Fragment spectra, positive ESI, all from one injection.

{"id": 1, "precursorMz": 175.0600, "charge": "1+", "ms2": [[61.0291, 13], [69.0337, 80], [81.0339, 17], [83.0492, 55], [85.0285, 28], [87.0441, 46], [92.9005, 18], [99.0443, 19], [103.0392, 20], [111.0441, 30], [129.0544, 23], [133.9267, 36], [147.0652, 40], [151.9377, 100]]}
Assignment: Ion C7H11O5+, likely [M+H]+ of C7H10O5; structure open. Confidence 0.72. Eluted at 1.3 min.
Candidates, with the chance of each: O=COC1COC2C(O)COC12 as [M+H]+, p=0.41 | [2-(3,4-dihydroxyoxolan-2-yl)-2-hydroxyethyl] formate, O=COCC(O)C1OCC(O)C1O as [M+H-H2O]+, p=0.06 | 3,5,10,11-tetraoxatricyclo[6.2.1.02,6]undecan-7-ol, OC1C2COC(O2)C2OCOC12 as [M+H]+, p=0.06 | not listed, p=0.47
Annotated peaks: m/z 61.0291 C2H5O2+ | m/z 69.0337 C4H5O+ | m/z 81.0339 C5H5O+ (C2H6O4 lost) | m/z 83.0492 C5H7O+ (C2H4O4 lost) | m/z 85.0285 C4H5O2+ (C3H6O3 lost) | m/z 87.0441 C4H7O2+ (C3H4O3 lost) | m/z 99.0443 C5H7O2+ (C2H4O3 lost) | m/z 103.0392 C4H7O3+ (C3H4O2 lost) | m/z 111.0441 C6H7O2+ (CH2O2 + H2O lost) | m/z 129.0544 C6H9O3+ (CH2O2 lost) | m/z 147.0652 C6H11O4+ (CO lost)

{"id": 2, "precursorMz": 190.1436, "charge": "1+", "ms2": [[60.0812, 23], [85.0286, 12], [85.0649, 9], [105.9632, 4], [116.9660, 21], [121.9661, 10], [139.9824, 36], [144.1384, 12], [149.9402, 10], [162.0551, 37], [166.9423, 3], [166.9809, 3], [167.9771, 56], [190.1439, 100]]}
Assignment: Ion formula probably C9H20NO3+. Eluted at 1.3 min.

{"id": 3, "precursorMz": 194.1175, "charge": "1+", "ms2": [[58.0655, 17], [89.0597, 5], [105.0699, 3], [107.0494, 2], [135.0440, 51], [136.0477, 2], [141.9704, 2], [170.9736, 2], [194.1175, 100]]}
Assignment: Ion C11H16NO2+, likely [M]+ of C11H16NO2; structure open. Confidence 0.87. Eluted at 1.4 min.
Candidates for C11H16NO2 [M]+, with the chance of each: (4-carboxyphenyl)methyl-trimethylazanium, C[N+](C)(C)Cc1ccc(C(=O)O)cc1, p=0.57 | (3-carboxyphenyl)methyl-trimethylazanium, C[N+](C)(C)Cc1cccc(C(=O)O)c1, p=0.06 | not listed, p=0.37
Annotated peaks: m/z 58.0655 C3H8N+ | m/z 105.0699 C8H9+ (C3H7NO2 lost) | m/z 107.0494 C7H7O+ (C4H9NO lost) | m/z 135.0440 C8H7O2+ (C3H9N lost) | m/z 194.1175 C11H16NO2+ precursor

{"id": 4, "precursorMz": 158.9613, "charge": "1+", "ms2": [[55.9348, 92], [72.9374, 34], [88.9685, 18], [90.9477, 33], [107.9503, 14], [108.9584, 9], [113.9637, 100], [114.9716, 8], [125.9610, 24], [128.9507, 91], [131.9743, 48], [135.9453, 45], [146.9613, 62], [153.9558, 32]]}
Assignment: Reads as inorganic or metal-containing ion. Confidence 0.80. Eluted at 1.2 min.

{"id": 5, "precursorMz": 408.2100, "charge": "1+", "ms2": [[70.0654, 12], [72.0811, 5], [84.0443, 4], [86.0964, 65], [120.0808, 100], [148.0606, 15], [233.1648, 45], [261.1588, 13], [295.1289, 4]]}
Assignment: Ion C20H30N3O6+, likely [M+H]+ of C20H29N3O6; structure open. Confidence 0.99. Eluted at 1.8 min.
Candidates for C20H29N3O6 [M+H]+, with the chance of each: Leu-Phe-Glu, CC(C)CC(N)C(=O)NC(Cc1ccccc1)C(=O)NC(CCC(=O)O)C(=O)O, p=0.28 | Ile-Phe-Glu, CCC(C)C(N)C(=O)NC(Cc1ccccc1)C(=O)NC(CCC(=O)O)C(=O)O, p=0.17 | not listed, p=0.55
Annotated peaks: m/z 70.0654 C4H8N+ | m/z 72.0811 C4H10N+ | m/z 86.0964 C5H12N+ | m/z 120.0808 C8H10N+ | m/z 148.0606 C5H10NO4+ | m/z 233.1648 C14H21N2O+ | m/z 261.1588 C15H21N2O2+

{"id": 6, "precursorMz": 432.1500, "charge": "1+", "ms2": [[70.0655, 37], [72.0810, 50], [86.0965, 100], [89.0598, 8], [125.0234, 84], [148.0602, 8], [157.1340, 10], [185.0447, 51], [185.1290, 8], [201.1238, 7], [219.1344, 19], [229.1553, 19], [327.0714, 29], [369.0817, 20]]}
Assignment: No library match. Tentative formulas, best first: C19H22N5O7+ 0.08. Small ions: 157.1340 C8H17N2O+, 125.0234 C6H5O3+, 89.0598 C4H9O2+, 86.0965 C5H12N+, 72.0810 C4H10N+, 70.0655 C4H8N+. Possible markers: 86.0965 (leucine or isoleucine immonium), 70.0655 (proline immonium). Eluted at 1.6 min.

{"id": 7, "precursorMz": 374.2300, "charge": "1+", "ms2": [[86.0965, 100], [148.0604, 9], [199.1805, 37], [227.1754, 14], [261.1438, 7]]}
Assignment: Tentatively Ile-Ile-Glu, CCC(C)C(N)C(=O)NC(C(=O)NC(CCC(=O)O)C(=O)O)C(C)CC or a related isomer (C17H31N3O6, [M+H]+). Confidence 0.51. Eluted at 1.4 min.
Candidates for C17H31N3O6 [M+H]+, with the chance of each: Ile-Ile-Glu, CCC(C)C(N)C(=O)NC(C(=O)NC(CCC(=O)O)C(=O)O)C(C)CC, p=0.16 | Leu-Leu-Glu, CC(C)CC(N)C(=O)NC(CC(C)C)C(=O)NC(CCC(=O)O)C(=O)O, p=0.10 | Ile-Leu-Glu, CCC(C)C(N)C(=O)NC(CC(C)C)C(=O)NC(CCC(=O)O)C(=O)O, p=0.07 | Leu-Ile-Glu, CCC(C)C(NC(=O)C(N)CC(C)C)C(=O)NC(CCC(=O)O)C(=O)O, p=0.05 | not listed, p=0.62
Annotated peaks: m/z 86.0965 C5H12N+ | m/z 148.0604 C5H10NO4+ | m/z 199.1805 C11H23N2O+ | m/z 227.1754 C12H23N2O2+ | m/z 261.1438 C11H21N2O5+

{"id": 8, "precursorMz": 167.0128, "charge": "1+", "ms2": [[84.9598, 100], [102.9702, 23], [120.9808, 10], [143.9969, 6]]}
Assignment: Reads as inorganic or metal-containing ion. Confidence 0.80. Eluted at 1.3 min.

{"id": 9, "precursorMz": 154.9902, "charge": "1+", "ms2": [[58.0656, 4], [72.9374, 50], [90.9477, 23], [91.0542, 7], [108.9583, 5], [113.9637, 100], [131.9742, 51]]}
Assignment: Reads as inorganic or metal-containing ion. Confidence 0.80. Eluted at 1.7 min.

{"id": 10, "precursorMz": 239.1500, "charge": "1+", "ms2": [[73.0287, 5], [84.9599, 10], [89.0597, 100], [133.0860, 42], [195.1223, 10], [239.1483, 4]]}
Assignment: Likely pentaethylene glycol, OCCOCCOCCOCCOCCO or a close isomer (C10H22O6, [M+H]+). Likely class: Organooxygen compounds. Confidence 0.82. Eluted at 1.5 min.
Candidates for C10H22O6 [M+H]+, with the chance of each: pentaethylene glycol, OCCOCCOCCOCCOCCO, p=0.43 | not listed, p=0.57
Annotated peaks: m/z 73.0287 C3H5O2+ | m/z 89.0597 C4H9O2+ | m/z 133.0860 C6H13O3+ | m/z 195.1223 C8H19O5+ (C2H4O lost) | m/z 239.1483 C10H23O6+ precursor

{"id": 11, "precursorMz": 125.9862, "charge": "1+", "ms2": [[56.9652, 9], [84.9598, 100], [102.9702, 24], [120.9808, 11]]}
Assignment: Reads as calcium adduct ion (CaC3H4NO2+). Confidence 0.65. Eluted at 1.6 min.

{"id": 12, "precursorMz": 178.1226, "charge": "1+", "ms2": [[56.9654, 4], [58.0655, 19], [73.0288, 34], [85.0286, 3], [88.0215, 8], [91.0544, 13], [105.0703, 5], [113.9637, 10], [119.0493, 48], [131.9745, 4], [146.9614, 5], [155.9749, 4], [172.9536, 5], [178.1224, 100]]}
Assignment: Ion formula probably C11H16NO+. Confidence 0.78. Eluted at 1.3 min.
Candidates for C11H16NO [M]+, with the chance of each: trimethyl(phenacyl)azanium, C[N+](C)(C)CC(=O)c1ccccc1, p=0.25 | (2-formylphenyl)methyl-trimethylazanium, C[N+](C)(C)Cc1ccccc1C=O, p=0.20 | (3-formylphenyl)methyl-trimethylazanium, C[N+](C)(C)Cc1cccc(C=O)c1, p=0.05 | (4-formylphenyl)methyl-trimethylazanium, C[N+](C)(C)Cc1ccc(C=O)cc1, p=0.05 | not listed, p=0.45
Annotated peaks: m/z 58.0655 C3H8N+ | m/z 91.0544 C7H7+ (C4H9NO lost) | m/z 105.0703 C8H9+ (C3H7NO lost) | m/z 119.0493 C8H7O+ (C3H9N lost) | m/z 178.1224 C11H16NO+ precursor

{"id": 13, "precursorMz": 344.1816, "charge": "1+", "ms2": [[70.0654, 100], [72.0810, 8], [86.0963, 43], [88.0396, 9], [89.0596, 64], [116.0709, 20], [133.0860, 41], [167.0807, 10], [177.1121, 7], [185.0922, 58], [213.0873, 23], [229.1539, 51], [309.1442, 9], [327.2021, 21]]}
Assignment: Tentatively Asp-Pro-Ile, CCC(C)C(NC(=O)C1CCCN1C(=O)C(N)CC(=O)O)C(=O)O or a related isomer (C15H25N3O6, [M+H]+). Confidence 0.52. Eluted at 1.3 min.
Candidates for C15H25N3O6 [M+H]+, with the chance of each: Asp-Pro-Ile, CCC(C)C(NC(=O)C1CCCN1C(=O)C(N)CC(=O)O)C(=O)O, p=0.23 | Asp-Pro-Leu, CC(C)CC(NC(=O)C1CCCN1C(=O)C(N)CC(=O)O)C(=O)O, p=0.16 | not listed, p=0.61
Annotated peaks: m/z 70.0654 C4H8N+ | m/z 72.0810 C4H10N+ | m/z 86.0963 C5H12N+ | m/z 88.0396 C3H6NO2+ | m/z 89.0596 C4H9O2+ | m/z 116.0709 C5H10NO2+ | m/z 133.0860 C6H13O3+ | m/z 167.0807 C8H11N2O2+ | m/z 177.1121 C8H17O4+ | m/z 185.0922 C8H13N2O3+ | m/z 213.0873 C9H13N2O4+ | m/z 229.1539 C11H21N2O3+ | m/z 309.1442 C15H21N2O5+ (H2O + NH3 lost)

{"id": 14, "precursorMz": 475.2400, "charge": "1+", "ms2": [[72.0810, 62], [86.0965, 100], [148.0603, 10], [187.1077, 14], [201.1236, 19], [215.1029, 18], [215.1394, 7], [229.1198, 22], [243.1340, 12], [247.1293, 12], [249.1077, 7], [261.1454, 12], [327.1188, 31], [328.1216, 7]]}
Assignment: Ion C20H35N4O9+, likely [M+H]+ of C20H34N4O9; structure open. Likely class: Polypeptides. Confidence 0.86. Eluted at 1.5 min.
Annotated peaks: m/z 72.0810 C4H10N+ | m/z 86.0965 C5H12N+ | m/z 148.0603 C5H10NO4+ | m/z 187.1077 C8H15N2O3+ | m/z 201.1236 C9H17N2O3+ | m/z 215.1029 C9H15N2O4+ | m/z 215.1394 C10H19N2O3+ | m/z 229.1198 C13H15N3O+• | m/z 243.1340 C11H19N2O4+ | m/z 247.1293 C10H19N2O5+ | m/z 249.1077 C9H17N2O6+ | m/z 261.1454 C11H21N2O5+ | m/z 327.1188 C14H19N2O7+

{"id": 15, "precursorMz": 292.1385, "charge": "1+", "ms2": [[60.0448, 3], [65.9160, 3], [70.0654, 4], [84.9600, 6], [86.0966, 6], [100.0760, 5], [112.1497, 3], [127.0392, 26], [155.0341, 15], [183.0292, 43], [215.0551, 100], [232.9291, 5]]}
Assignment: Ion C12H22NO7+, likely [M+NH4]+ of C12H18O7; structure open. Confidence 0.85. Eluted at 1.4 min.
Annotated peaks: m/z 127.0392 C6H7O3+ | m/z 155.0341 C7H7O4+ | m/z 215.0551 C9H11O6+ (C3H11NO lost)

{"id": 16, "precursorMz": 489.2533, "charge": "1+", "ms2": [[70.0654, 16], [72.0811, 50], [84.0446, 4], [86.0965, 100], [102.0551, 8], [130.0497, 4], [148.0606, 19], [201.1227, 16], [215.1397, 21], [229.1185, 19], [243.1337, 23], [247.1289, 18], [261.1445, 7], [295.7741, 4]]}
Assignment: Ion C21H37N4O9+, likely [M+H]+ of C21H36N4O9; structure open. Likely class: Polypeptides. Confidence 0.88. Eluted at 1.6 min.
Annotated peaks: m/z 70.0654 C4H8N+ | m/z 72.0811 C4H10N+ | m/z 84.0446 C4H6NO+ | m/z 86.0965 C5H12N+ | m/z 102.0551 C4H8NO2+ | m/z 148.0606 C5H10NO4+ | m/z 201.1227 C9H17N2O3+ | m/z 215.1397 C10H19N2O3+ | m/z 229.1185 C10H17N2O4+ | m/z 243.1337 C11H19N2O4+ | m/z 247.1289 C10H19N2O5+ | m/z 261.1445 C11H21N2O5+

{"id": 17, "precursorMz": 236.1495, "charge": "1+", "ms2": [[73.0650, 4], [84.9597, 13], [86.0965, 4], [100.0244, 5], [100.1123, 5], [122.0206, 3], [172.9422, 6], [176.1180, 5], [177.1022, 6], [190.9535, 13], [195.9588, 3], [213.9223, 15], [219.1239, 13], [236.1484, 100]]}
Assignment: Ion formula probably C10H22NO5+. Another ion of the same compound would help confirm this. Eluted at 1.2 min.

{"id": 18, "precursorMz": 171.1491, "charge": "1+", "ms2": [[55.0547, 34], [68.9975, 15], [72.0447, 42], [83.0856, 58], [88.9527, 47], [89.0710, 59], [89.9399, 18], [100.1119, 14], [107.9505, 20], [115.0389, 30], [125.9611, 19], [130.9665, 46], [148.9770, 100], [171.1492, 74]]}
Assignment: The ion is C9H19N2O+. Some main peaks are unassigned, so the spectrum may be mixed. Eluted at 1.7 min.

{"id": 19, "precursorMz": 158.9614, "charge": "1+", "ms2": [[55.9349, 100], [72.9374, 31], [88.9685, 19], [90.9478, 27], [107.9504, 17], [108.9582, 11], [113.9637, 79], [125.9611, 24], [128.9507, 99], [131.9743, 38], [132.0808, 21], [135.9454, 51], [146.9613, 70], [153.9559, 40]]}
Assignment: Reads as inorganic or metal-containing ion. Confidence 0.80. Eluted at 1.6 min.

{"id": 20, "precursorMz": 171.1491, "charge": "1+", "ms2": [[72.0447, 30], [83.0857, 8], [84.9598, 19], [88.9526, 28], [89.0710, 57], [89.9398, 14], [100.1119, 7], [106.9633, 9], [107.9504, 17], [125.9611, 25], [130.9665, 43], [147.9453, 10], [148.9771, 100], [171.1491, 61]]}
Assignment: Ion formula probably C9H19N2O+. Some main peaks are unassigned, so the spectrum may be mixed. Eluted at 1.3 min.

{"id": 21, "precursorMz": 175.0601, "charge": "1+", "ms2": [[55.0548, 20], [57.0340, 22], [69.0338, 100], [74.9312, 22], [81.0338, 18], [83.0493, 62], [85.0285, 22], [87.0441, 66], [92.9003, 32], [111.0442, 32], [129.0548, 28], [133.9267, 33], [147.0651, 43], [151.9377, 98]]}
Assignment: Ion C7H11O5+, likely [M+H]+ of C7H10O5; structure open. Confidence 0.72. Eluted at 1.7 min.
Candidates, with the chance of each: O=COC1COC2C(O)COC12 as [M+H]+, p=0.41 | [2-(3,4-dihydroxyoxolan-2-yl)-2-hydroxyethyl] formate, O=COCC(O)C1OCC(O)C1O as [M+H-H2O]+, p=0.06 | 3,5,10,11-tetraoxatricyclo[6.2.1.02,6]undecan-7-ol, OC1C2COC(O2)C2OCOC12 as [M+H]+, p=0.06 | not listed, p=0.47
Annotated peaks: m/z 55.0548 C4H7+ | m/z 57.0340 C3H5O+ | m/z 69.0338 C4H5O+ | m/z 81.0338 C5H5O+ (C2H6O4 lost) | m/z 83.0493 C5H7O+ (C2H4O4 lost) | m/z 85.0285 C4H5O2+ (C3H6O3 lost) | m/z 87.0441 C4H7O2+ (C3H4O3 lost) | m/z 111.0442 C6H7O2+ (CH2O2 + H2O lost) | m/z 129.0548 C6H9O3+ (CH2O2 lost) | m/z 147.0651 C6H11O4+ (CO lost)

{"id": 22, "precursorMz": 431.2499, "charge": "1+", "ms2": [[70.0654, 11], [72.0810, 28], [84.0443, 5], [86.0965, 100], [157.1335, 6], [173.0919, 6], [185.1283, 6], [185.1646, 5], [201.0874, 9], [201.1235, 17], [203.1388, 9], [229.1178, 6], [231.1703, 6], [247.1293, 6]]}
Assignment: Tentatively CCC(C)C(N)C(=O)NC(C)C(=O)NC(C(=O)NC(CCC(=O)O)C(=O)O)C(C)C or a related isomer (C19H34N4O7, [M+H]+). Confidence 0.51. Eluted at 1.8 min.
Annotated peaks: m/z 70.0654 C4H8N+ | m/z 72.0810 C4H10N+ | m/z 84.0443 C4H6NO+ | m/z 86.0965 C5H12N+ | m/z 157.1335 C8H17N2O+ | m/z 173.0919 C7H13N2O3+ | m/z 185.1283 C9H17N2O2+ | m/z 185.1646 C10H21N2O+ | m/z 201.0874 C8H13N2O4+ | m/z 201.1235 C9H17N2O3+ | m/z 203.1388 C9H19N2O3+ | m/z 229.1178 C10H17N2O4+ | m/z 231.1703 C11H23N2O3+ | m/z 247.1293 C10H19N2O5+

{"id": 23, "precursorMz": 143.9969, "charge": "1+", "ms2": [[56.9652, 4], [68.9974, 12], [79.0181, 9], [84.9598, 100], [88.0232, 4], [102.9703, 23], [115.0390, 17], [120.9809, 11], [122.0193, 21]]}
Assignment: Reads as inorganic or metal-containing ion. Confidence 0.80. Eluted at 1.5 min.

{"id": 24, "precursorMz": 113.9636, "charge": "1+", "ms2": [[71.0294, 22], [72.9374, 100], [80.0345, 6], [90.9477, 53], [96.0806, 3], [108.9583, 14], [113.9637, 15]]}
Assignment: Reads as iron adduct ion (FeC2H4NO+). Confidence 0.97. Eluted at 1.4 min.

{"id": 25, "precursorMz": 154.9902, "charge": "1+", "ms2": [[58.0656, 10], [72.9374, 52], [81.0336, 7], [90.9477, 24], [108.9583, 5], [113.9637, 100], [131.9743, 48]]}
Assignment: Reads as inorganic or metal-containing ion. Confidence 0.80. Eluted at 1.5 min.

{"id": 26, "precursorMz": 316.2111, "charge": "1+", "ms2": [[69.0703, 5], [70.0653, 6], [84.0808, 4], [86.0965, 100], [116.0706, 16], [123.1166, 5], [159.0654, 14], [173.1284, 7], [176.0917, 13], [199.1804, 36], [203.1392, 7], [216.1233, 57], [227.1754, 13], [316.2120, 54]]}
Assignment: Ion C16H30NO5+, likely [M+H]+ of C16H29NO5; structure open. A better scan would help confirm this. Confidence 0.92. Eluted at 1.4 min.
Candidates for C16H29NO5 [M+H]+, with the chance of each: COC(=O)CCC(=O)OCCN1C(C)(C)CC(O)CC1(C)C, p=0.44 | C=C(CC(=O)OC)OOCCN1C(C)(C)CC(O)CC1(C)C, p=0.05 | COC(=O)CCC(=O)OCCN1C(C)(C)CCC(O)C1(C)C, p=0.03 | not listed, p=0.48
Annotated peaks: m/z 69.0703 C5H9+ | m/z 70.0653 C4H8N+ | m/z 84.0808 C5H10N+ | m/z 86.0965 C5H12N+ | m/z 116.0706 C5H10NO2+ | m/z 123.1166 C9H15+ | m/z 159.0654 C7H11O4+ | m/z 176.0917 C7H14NO4+ | m/z 216.1233 C10H18NO4+ | m/z 316.2120 C16H30NO5+ precursor

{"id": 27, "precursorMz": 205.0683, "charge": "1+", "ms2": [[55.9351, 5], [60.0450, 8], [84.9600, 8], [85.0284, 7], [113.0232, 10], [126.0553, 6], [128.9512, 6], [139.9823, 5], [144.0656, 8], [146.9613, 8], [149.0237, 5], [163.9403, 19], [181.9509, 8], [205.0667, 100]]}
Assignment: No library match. No confident formula. Small ions: 126.0553 C6H8NO2+, 60.0450 C2H6NO+. Eluted at 1.5 min.

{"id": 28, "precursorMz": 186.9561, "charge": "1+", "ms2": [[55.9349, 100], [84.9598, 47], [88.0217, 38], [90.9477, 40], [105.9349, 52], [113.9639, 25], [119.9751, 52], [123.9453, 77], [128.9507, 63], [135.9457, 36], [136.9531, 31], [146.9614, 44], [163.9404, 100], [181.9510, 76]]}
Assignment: Reads as inorganic or metal-containing ion. Confidence 0.80. Eluted at 1.4 min.

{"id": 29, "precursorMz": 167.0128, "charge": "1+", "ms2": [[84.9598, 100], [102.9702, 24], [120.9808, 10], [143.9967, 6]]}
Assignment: Reads as inorganic or metal-containing ion. Confidence 0.80. Eluted at 1.7 min.

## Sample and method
Source given for the study: environmental samples
Instrument: Q Exactive
Preparation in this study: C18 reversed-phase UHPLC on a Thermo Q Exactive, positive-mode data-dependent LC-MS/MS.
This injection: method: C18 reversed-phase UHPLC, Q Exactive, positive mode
Study: EMP 500 Metabolomics
Repository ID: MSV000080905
